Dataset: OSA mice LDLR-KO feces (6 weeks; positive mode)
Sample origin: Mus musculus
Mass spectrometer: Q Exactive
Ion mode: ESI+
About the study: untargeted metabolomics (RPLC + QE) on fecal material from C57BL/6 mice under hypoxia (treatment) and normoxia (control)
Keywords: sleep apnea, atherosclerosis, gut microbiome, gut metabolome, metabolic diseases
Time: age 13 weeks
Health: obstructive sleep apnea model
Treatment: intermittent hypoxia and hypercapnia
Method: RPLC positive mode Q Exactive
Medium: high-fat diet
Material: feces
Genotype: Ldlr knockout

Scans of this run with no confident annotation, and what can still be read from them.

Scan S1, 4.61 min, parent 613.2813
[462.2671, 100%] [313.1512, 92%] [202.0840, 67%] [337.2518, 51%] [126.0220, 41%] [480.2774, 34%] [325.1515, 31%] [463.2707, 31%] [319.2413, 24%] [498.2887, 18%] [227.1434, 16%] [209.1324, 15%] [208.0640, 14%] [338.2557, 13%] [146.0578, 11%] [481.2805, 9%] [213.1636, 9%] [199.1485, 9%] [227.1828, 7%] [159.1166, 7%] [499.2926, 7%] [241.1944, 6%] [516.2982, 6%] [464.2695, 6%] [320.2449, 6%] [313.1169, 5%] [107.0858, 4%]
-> Fragment formulas: 498.2887 C23H48NO6S2+, 480.2774 C22H42NO10+, 462.2671 C22H40NO9+, 227.1434 C16H19O+, 208.0640 C7H14NO4S+, 126.0220 C2H8NO3S+. Tentatively 3-Sulfocholyltaurine, CC(CCC(=O)NCCS(=O)(=O)O)C1CCC2C3C(O)CC4CC(OS(=O)(=O)O)CCC4(C)C3CC(O)C12C or a related isomer (C26H45NO10S2, [M+NH4]+).
Chance of each structure for C26H45NO10S2 [M+NH4]+: 3-Sulfocholyltaurine, CC(CCC(=O)NCCS(=O)(=O)O)C1CCC2C3C(O)CC4CC(OS(=O)(=O)O)CCC4(C)C3CC(O)C12C, p=0.16; CC(CCC(=O)NCCS(=O)(=O)O)C1CCC2C3C(OS(=O)(=O)O)CC4CC(O)CCC4(C)C3CC(O)C12C, p=0.04; other, p=0.80

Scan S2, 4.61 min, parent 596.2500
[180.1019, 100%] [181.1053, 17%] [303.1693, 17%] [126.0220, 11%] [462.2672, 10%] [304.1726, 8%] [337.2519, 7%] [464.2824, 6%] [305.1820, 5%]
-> Fragment formulas: 462.2672 C22H40NO9+, 337.2519 C24H33O+, 180.1019 C10H14NO2+, 126.0220 C2H8NO3S+. Ion formula probably C26H46NO10S2+.

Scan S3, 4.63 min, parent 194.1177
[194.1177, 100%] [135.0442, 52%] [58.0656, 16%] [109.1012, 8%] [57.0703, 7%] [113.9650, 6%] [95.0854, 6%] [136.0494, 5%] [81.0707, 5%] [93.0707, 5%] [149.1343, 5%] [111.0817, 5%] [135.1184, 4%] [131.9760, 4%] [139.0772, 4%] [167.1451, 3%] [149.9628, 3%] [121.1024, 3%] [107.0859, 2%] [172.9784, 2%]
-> Main product ions: 135.0442 C8H7O2+, 109.1012 C8H13+, 58.0656 C3H8N+. Tentatively (4-carboxyphenyl)methyl-trimethylazanium, C[N+](C)(C)Cc1ccc(C(=O)O)cc1 or a related isomer (C11H16NO2, [M]+).
Chance of each structure for C11H16NO2 [M]+: (4-carboxyphenyl)methyl-trimethylazanium, C[N+](C)(C)Cc1ccc(C(=O)O)cc1, p=0.27; other, p=0.73

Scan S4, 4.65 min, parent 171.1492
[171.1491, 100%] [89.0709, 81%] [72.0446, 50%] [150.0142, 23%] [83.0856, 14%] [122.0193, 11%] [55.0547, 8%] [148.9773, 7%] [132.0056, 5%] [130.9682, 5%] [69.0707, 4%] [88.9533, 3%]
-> Assigned ions: 89.0709 C3H9N2O+, 83.0856 C6H11+, 72.0446 C3H6NO+, 69.0707 C5H9+, 55.0547 C4H7+. Tentatively 3-Cyclohexyl-1,1-dimethylurea, CN(C)C(=O)NC1CCCCC1 (C9H18N2O, [M+H]+).
Chance of each structure for C9H18N2O [M+H]+: 3-Cyclohexyl-1,1-dimethylurea, CN(C)C(=O)NC1CCCCC1, p=0.63; other, p=0.37

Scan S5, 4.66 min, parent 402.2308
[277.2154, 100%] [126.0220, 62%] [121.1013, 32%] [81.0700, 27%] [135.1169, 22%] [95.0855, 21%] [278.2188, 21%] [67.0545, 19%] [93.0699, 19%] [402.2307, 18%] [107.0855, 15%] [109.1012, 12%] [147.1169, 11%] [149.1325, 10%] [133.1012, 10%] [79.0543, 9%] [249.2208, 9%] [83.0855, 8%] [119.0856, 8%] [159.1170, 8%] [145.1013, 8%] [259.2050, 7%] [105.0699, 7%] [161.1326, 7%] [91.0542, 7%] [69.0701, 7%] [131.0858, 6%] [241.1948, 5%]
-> Main product ions: 277.2154 C18H29O2+, 126.0220 C2H8NO3S+, 121.1013 C9H13+. A weak lead: FA 18:3;O amide of taurine, C20H35NO5S, [M+H]+.

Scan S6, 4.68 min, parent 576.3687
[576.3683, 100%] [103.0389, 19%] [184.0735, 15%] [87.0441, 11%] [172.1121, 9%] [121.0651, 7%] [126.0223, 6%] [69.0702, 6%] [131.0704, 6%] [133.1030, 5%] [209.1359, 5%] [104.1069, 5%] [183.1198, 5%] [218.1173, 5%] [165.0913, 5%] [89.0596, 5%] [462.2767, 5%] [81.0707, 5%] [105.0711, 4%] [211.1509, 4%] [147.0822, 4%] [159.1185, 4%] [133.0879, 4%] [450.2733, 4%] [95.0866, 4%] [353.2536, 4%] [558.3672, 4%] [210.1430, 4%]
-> By mass alone: 172.1121 C12H14N+, 104.1069 C5H14NO+, 103.0389 C4H7O3+, 95.0866 C7H11+, 89.0596 C4H9O2+, 87.0441 C4H7O2+, 81.0707 C6H9+, 69.0702 C5H9+.

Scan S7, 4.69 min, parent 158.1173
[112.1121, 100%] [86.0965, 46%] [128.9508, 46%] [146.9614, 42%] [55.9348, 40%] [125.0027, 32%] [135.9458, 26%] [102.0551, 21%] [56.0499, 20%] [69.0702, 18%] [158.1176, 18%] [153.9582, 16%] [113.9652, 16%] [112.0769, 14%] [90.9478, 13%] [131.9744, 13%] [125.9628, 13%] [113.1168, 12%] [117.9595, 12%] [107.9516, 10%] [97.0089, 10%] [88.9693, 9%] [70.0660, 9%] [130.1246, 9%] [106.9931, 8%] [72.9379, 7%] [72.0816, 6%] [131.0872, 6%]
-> Assigned ions: 112.1121 C7H14N+, 102.0551 C4H8NO2+, 86.0965 C5H12N+, 56.0499 C3H6N+. Ion C8H16NO2+, likely [M+H]+ of C8H15NO2; structure open. Some main peaks are unassigned, so the spectrum may be mixed.

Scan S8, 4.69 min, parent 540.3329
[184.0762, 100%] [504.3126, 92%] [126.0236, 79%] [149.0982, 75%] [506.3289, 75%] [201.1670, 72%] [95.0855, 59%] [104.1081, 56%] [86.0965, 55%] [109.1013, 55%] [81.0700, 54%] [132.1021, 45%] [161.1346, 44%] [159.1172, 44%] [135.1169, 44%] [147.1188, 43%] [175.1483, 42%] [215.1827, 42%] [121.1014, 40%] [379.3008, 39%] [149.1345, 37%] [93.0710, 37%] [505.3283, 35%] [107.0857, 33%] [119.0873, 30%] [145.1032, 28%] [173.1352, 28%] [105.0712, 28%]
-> Losses from the precursor: 2 H2O to 504.3126. By mass alone: 159.1172 C12H15+, 135.1169 C10H15+, 121.1014 C9H13+, 109.1013 C8H13+, 104.1081 C5H14NO+, 95.0855 C7H11+, 86.0965 C5H12N+, 81.0700 C6H9+.

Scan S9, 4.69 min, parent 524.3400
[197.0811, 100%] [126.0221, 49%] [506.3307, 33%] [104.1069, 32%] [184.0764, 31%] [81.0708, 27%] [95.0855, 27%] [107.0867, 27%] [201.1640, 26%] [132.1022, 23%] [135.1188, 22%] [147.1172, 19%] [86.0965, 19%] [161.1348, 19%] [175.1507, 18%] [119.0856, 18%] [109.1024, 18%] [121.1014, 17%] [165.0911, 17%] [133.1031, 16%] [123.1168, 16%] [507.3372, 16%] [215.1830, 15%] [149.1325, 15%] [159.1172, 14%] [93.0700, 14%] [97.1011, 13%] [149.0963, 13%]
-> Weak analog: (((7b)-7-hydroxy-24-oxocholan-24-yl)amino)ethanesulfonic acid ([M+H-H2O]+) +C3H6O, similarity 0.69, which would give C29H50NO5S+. Losses from the precursor: H2O to 506.3307. By mass alone: 147.1172 C11H15+, 123.1168 C9H15+, 121.1014 C9H13+, 119.0856 C9H11+, 104.1069 C5H14NO+, 95.0855 C7H11+, 86.0965 C5H12N+, 81.0708 C6H9+.

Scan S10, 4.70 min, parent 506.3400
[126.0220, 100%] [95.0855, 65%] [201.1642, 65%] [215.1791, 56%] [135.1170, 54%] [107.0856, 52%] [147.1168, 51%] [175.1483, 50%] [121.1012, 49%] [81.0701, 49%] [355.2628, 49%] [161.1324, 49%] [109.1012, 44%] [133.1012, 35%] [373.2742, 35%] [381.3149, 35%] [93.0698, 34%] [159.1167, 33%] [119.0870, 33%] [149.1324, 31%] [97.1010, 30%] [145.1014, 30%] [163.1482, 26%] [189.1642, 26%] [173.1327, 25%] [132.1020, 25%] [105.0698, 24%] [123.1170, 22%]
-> Ranked ion formulas (unconfirmed): C29H49NO4P+, score 0.10. By mass alone: 161.1324 C12H17+, 147.1168 C11H15+, 135.1170 C10H15+, 121.1012 C9H13+, 109.1012 C8H13+, 107.0856 C8H11+, 95.0855 C7H11+, 81.0701 C6H9+.

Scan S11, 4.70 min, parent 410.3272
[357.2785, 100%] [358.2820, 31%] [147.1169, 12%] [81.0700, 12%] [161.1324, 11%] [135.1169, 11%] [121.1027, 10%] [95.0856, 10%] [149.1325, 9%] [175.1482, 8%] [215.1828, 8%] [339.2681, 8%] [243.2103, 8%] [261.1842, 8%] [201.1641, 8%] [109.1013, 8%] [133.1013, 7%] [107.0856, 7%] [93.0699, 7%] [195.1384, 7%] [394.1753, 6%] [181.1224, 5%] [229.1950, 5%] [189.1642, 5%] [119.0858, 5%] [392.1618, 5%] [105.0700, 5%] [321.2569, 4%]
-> Main product ions: 357.2785 C24H37O2+, 147.1169 C11H15+, 81.0700 C6H9+. [M+NH4]+ of C24H40O4; probably ChenoDeoxyCholic acid, CC(CCC(=O)O)C1CCC2C3C(O)CC4CC(O)CCC4(C)C3CCC12C or a near isomer.
Chance of each structure for C24H40O4 [M+NH4]+: Deoxycholic acid, CC(CCC(=O)O)C1CCC2C3CCC4CC(O)CCC4(C)C3CC(O)C12C, p=0.20; Hyodeoxycholic acid, CC(CCC(=O)O)C1CCC2C3CC(O)C4CC(O)CCC4(C)C3CCC12C, p=0.15; ChenoDeoxyCholic acid, CC(CCC(=O)O)C1CCC2C3C(O)CC4CC(O)CCC4(C)C3CCC12C, p=0.11; CC(CCC(=O)O)C1CCC2C3CCC4CC(O)CCC4(C)C3C(O)CC12C, p=0.07; 1beta,3alpha-Dihydroxy-5beta-cholan-24-oic Acid, CC(CCC(=O)O)C1CCC2C3CCC4CC(O)CC(O)C4(C)C3CCC12C, p=0.04; other, p=0.43

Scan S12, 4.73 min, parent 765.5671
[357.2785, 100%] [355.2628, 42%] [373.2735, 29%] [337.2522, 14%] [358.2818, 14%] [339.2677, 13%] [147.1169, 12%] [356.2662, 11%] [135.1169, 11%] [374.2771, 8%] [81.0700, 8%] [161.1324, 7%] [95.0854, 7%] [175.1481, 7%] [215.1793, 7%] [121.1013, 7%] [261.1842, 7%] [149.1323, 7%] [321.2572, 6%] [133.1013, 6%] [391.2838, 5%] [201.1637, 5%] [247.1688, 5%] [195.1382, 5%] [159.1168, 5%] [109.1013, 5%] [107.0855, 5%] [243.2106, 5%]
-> Ion formula probably C48H77O7+. This scan alone may not settle the call.

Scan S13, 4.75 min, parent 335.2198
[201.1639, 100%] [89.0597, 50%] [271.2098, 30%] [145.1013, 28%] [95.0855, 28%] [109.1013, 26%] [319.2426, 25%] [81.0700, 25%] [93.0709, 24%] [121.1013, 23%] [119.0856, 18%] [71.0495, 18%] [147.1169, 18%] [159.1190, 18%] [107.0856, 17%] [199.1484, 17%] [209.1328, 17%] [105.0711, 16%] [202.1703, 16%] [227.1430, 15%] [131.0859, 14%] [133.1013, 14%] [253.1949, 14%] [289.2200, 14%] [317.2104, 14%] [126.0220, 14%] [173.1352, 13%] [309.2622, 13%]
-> Losses from the precursor: H2O to 317.2104. By mass alone: 145.1013 C11H13+, 121.1013 C9H13+, 119.0856 C9H11+, 109.1013 C8H13+, 95.0855 C7H11+, 93.0709 C7H9+, 89.0597 C4H9O2+, 81.0700 C6H9+.

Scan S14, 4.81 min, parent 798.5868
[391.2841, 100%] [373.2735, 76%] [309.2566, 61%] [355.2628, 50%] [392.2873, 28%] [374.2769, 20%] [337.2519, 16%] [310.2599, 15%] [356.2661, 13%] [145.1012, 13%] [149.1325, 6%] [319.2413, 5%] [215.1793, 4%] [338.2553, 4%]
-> [2M+NH4]+ of C24H38O4; probably 12-Ketolithocholic acid, CC(CCC(=O)O)C1CCC2C3CCC4CC(O)CCC4(C)C3CC(=O)C12C or a near isomer. This ion alone may not settle the call.

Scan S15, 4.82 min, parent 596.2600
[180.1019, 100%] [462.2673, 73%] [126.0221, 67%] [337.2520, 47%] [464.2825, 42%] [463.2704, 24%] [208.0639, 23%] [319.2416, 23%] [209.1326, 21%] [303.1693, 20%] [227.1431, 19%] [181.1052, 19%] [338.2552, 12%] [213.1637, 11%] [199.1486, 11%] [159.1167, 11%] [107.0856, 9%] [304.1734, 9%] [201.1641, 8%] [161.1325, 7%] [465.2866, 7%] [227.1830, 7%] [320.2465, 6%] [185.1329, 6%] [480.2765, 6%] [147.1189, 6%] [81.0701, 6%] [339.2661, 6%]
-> Fragment formulas: 462.2673 C22H40NO9+, 180.1019 C10H14NO2+, 126.0221 C2H8NO3S+. Tentatively 3-Sulfocholyltaurine, CC(CCC(=O)NCCS(=O)(=O)O)C1CCC2C3C(O)CC4CC(OS(=O)(=O)O)CCC4(C)C3CC(O)C12C or a related isomer (C26H45NO10S2, [M+H]+).
Chance of each structure for C26H45NO10S2 [M+H]+: 3-Sulfocholyltaurine, CC(CCC(=O)NCCS(=O)(=O)O)C1CCC2C3C(O)CC4CC(OS(=O)(=O)O)CCC4(C)C3CC(O)C12C, p=0.18; CC(CCC(=O)NCCS(=O)(=O)O)C1CCC2C3C(OS(=O)(=O)O)CC4CC(O)CCC4(C)C3CC(O)C12C, p=0.09; CC(CCC(=O)NCCS(=O)(=O)O)C1CCC2C3C(OS(=O)(=O)O)C(O)C4CC(O)CCC4(C)C3CCC12C, p=0.05; other, p=0.68
